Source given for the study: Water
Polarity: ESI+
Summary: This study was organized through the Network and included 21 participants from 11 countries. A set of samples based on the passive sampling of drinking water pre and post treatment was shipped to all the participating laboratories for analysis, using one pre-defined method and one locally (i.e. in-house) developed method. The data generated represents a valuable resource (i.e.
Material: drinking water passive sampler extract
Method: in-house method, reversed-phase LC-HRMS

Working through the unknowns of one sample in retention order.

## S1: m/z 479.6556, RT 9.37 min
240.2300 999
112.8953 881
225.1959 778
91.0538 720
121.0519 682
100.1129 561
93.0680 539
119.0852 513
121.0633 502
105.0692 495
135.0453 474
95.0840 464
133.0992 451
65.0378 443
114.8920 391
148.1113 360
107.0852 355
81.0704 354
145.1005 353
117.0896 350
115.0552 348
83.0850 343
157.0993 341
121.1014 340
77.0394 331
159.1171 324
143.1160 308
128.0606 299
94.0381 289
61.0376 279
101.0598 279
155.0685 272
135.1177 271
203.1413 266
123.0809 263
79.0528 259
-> Fragments with one fitting formula: 121.1014 C9H13+, 119.0852 C9H11+, 107.0852 C8H11+, 91.0538 C7H7+, 81.0704 C6H9+. Often a marker: 91.0538 (benzyl or tropylium); isomers are possible.

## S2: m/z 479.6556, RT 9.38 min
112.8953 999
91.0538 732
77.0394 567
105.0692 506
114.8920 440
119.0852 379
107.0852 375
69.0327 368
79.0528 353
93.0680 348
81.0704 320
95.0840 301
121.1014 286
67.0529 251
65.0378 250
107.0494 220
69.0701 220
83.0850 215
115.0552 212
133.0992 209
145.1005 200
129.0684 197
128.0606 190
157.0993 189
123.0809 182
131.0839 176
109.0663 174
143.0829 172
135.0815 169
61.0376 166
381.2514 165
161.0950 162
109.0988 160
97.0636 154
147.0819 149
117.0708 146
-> Fragments with one fitting formula: 121.1014 C9H13+, 119.0852 C9H11+, 107.0852 C8H11+, 91.0538 C7H7+, 81.0704 C6H9+. Often a marker: 91.0538 (benzyl or tropylium); isomers are possible.

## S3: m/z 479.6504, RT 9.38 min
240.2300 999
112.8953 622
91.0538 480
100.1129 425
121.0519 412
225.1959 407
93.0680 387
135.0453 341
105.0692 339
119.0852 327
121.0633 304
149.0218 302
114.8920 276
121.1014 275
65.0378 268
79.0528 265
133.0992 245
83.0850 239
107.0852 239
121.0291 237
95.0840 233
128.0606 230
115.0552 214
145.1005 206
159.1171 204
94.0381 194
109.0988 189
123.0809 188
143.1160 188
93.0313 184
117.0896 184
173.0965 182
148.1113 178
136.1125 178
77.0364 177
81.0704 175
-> Fragments with one fitting formula: 159.1171 C12H15+, 121.1014 C9H13+, 119.0852 C9H11+, 107.0852 C8H11+, 91.0538 C7H7+. Often a marker: 91.0538 (benzyl or tropylium); isomers are possible.

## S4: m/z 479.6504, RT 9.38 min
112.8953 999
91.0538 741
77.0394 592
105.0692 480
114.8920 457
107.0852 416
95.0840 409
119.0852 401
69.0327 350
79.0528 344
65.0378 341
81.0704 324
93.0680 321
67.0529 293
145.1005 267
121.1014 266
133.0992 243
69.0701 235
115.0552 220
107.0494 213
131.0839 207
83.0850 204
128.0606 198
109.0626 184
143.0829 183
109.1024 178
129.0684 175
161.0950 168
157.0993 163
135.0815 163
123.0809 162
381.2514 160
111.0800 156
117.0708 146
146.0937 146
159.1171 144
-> Fragments with one fitting formula: 121.1014 C9H13+, 119.0852 C9H11+, 107.0852 C8H11+, 91.0538 C7H7+, 81.0704 C6H9+. Often a marker: 91.0538 (benzyl or tropylium); isomers are possible.

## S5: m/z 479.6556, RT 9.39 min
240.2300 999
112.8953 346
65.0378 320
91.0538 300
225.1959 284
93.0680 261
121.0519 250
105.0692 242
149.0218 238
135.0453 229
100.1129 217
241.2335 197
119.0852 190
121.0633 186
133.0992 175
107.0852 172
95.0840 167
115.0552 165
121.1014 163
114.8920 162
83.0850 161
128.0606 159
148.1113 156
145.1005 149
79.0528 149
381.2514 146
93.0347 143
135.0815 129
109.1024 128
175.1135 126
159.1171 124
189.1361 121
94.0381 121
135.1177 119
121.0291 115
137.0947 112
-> Fragments with one fitting formula: 159.1171 C12H15+, 121.1014 C9H13+, 119.0852 C9H11+, 107.0852 C8H11+, 91.0538 C7H7+. Often a marker: 91.0538 (benzyl or tropylium); isomers are possible.

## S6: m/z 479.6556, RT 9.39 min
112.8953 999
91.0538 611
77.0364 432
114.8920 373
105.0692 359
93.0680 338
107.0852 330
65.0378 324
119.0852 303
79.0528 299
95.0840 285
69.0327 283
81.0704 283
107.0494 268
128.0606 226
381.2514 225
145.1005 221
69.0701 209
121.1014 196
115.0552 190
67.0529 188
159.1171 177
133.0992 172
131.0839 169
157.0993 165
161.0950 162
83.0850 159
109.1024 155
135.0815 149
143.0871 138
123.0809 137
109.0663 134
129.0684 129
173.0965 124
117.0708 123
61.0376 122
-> Fragments with one fitting formula: 119.0852 C9H11+, 107.0852 C8H11+, 107.0494 C7H7O+, 91.0538 C7H7+, 81.0704 C6H9+. Often a marker: 91.0538 (benzyl or tropylium); isomers are possible.

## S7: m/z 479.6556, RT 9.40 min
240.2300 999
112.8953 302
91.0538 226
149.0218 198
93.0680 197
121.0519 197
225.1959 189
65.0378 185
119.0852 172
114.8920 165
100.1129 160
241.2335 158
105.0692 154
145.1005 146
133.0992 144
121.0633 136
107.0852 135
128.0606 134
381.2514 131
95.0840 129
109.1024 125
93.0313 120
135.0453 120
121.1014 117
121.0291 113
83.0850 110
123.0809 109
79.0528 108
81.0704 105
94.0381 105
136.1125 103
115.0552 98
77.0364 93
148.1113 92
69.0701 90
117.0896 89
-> Fragments with one fitting formula: 123.0809 C8H11O+, 121.1014 C9H13+, 119.0852 C9H11+, 107.0852 C8H11+, 91.0538 C7H7+. Often a marker: 91.0538 (benzyl or tropylium); isomers are possible.

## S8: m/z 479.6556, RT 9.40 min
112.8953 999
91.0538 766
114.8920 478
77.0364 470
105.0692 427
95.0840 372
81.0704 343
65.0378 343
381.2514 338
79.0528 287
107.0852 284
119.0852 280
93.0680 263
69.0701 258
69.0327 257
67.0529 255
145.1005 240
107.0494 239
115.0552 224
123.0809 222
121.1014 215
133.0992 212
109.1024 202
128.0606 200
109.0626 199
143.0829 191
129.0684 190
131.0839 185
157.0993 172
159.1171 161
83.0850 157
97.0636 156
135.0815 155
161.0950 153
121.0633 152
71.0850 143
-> Fragments with one fitting formula: 119.0852 C9H11+, 107.0852 C8H11+, 91.0538 C7H7+, 81.0704 C6H9+, 69.0701 C5H9+. Often a marker: 91.0538 (benzyl or tropylium); isomers are possible.
